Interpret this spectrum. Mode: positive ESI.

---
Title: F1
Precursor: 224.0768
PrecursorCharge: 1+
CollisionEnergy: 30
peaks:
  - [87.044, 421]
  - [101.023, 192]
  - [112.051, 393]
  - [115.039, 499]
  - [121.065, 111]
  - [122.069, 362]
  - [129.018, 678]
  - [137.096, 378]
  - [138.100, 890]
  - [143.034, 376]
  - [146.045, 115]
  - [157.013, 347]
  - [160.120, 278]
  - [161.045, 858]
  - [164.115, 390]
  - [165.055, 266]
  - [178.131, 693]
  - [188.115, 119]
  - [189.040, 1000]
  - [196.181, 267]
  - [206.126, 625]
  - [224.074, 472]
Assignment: C7H14NO7+; most likely C7H10O7 as [M+NH4]+. No structure assigned. Elutes at 2.8 min.

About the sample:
Organism: Arabidopsis thaliana
Mass spectrometer: Thermo Q Exactive HF hybrid Orbitrap
This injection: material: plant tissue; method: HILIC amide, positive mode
Study: Arabidopsis Nit1 knockout metabolomics
Accession: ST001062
